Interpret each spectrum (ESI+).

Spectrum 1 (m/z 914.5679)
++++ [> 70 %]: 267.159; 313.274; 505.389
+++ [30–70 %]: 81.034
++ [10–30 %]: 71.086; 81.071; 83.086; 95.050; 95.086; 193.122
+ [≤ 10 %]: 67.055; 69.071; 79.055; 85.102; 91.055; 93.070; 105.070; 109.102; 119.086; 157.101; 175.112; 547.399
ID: By mass alone: 157.101 C12H13+, 119.086 C9H11+, 109.102 C8H13+, 105.070 C8H9+, 95.086 C7H11+, 95.050 C6H7O+, 91.055 C7H7+. Collision energy 27.5.

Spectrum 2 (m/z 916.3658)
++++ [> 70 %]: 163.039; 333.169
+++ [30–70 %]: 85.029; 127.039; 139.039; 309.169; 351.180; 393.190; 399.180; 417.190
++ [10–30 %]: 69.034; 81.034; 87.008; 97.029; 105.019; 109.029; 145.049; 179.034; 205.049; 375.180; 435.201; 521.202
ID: By mass alone: 145.049 C6H9O4+, 139.039 C7H7O3+, 127.039 C6H7O3+, 109.029 C6H5O2+, 105.019 C3H5O4+, 97.029 C5H5O2+, 87.008 C3H3O3+, 85.029 C4H5O2+. Collision energy 27.5.

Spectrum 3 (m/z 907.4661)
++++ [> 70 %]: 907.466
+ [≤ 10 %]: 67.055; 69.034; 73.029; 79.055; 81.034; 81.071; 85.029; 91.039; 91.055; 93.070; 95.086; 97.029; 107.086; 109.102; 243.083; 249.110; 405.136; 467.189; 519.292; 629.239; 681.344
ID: Ion C45H72NaO17+, likely [M+Na]+ of C45H72O17; structure open. Collision energy 27.5.
Peak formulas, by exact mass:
  m/z 907.466 C45H72NaO17+ precursor
  m/z 519.292 C27H44NaO8+
  m/z 467.189 C21H32NaO10+
  m/z 405.136 C15H26NaO11+
  m/z 249.110 C12H18NaO4+
  m/z 243.083 C9H16NaO6+
  m/z 109.102 C8H13+
  m/z 107.086 C8H11+
  m/z 97.029 C5H5O2+
  m/z 95.086 C7H11+
  m/z 93.070 C7H9+
  m/z 91.055 C7H7+
  m/z 91.039 C3H7O3+
  m/z 85.029 C4H5O2+
  m/z 81.071 C6H9+
  m/z 81.034 C5H5O+
  m/z 79.055 C6H7+
  m/z 73.029 C3H5O2+
  m/z 69.034 C4H5O+
  m/z 67.055 C5H7+

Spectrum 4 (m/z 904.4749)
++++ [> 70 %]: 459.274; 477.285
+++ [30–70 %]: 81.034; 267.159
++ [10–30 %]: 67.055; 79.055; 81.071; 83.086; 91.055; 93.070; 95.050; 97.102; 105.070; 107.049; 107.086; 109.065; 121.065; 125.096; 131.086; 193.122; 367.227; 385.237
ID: By mass alone: 131.086 C10H11+, 125.096 C8H13O+, 121.065 C8H9O+, 109.065 C7H9O+, 107.086 C8H11+, 107.049 C7H7O+, 105.070 C8H9+, 97.102 C7H13+, 95.050 C6H7O+, 93.070 C7H9+, 91.055 C7H7+. Collision energy 27.5.

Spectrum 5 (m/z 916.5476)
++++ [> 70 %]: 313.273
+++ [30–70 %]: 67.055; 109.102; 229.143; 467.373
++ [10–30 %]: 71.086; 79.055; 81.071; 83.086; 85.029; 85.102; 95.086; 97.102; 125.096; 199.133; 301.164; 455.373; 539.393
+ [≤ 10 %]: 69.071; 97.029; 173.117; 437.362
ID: By mass alone: 173.117 C9H17O3+, 125.096 C8H13O+, 109.102 C8H13+, 97.102 C7H13+, 97.029 C5H5O2+, 95.086 C7H11+, 85.102 C6H13+. Collision energy 27.5.

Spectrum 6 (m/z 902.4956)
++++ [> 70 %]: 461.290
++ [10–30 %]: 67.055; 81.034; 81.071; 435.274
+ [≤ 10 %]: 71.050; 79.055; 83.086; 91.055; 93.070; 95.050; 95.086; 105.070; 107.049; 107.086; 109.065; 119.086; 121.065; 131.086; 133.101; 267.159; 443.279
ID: By mass alone: 133.101 C10H13+, 131.086 C10H11+, 107.086 C8H11+, 107.049 C7H7O+, 105.070 C8H9+, 95.050 C6H7O+, 93.070 C7H9+, 91.055 C7H7+. Collision energy 27.5.

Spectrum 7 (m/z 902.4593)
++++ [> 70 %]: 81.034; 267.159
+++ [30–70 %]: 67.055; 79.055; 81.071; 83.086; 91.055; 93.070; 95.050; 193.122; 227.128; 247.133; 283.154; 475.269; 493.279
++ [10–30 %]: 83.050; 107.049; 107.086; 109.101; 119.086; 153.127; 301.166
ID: By mass alone: 153.127 C10H17O+, 119.086 C9H11+, 109.101 C8H13+, 107.086 C8H11+, 107.049 C7H7O+, 95.050 C6H7O+, 93.070 C7H9+, 91.055 C7H7+, 83.050 C5H7O+. Collision energy 27.5.

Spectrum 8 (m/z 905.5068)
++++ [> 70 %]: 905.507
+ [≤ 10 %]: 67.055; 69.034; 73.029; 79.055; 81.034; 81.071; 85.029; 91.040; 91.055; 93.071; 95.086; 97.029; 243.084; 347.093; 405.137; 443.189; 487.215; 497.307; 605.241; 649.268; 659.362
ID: By mass alone: 97.029 C5H5O2+, 95.086 C7H11+, 91.055 C7H7+. Collision energy 27.5.

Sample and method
Organism listed for the study: Ardisia japonica
MS platform: Q Exactive
Data set: Reference metabolome of Ardisia japonica, several tissues, redundant spectra removed
